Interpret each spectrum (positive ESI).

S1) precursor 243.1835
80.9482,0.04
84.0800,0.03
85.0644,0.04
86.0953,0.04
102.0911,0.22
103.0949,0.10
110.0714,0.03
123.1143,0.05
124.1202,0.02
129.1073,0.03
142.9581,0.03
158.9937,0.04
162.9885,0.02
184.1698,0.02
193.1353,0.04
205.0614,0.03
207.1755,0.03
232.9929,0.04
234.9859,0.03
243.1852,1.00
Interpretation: No formula scored well. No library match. tR 1.9 min.

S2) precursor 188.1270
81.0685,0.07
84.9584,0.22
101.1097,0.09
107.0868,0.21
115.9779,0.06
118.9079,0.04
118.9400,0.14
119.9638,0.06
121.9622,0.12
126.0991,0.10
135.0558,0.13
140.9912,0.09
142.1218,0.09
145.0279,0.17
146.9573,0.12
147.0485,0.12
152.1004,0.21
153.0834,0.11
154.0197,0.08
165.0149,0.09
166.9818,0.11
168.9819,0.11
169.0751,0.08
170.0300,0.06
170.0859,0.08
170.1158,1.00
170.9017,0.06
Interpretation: C9H18NO3+; most likely C9H17NO3 as [M+H]+. No structure assigned. tR 2.1 min.

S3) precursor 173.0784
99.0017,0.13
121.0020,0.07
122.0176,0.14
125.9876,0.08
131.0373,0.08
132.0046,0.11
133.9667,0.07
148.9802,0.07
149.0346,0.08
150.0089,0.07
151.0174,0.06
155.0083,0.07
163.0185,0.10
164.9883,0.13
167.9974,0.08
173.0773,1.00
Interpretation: Ion formula probably C6H14NaO4+. The call may need more than this one scan. tR 1.8 min.

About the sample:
Organism or sample type: Mus musculus
Mass spectrometer: Bruker impact HD (Q-TOF)
Study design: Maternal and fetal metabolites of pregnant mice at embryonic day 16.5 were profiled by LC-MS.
This injection: time: embryonic day 16.5
Dataset: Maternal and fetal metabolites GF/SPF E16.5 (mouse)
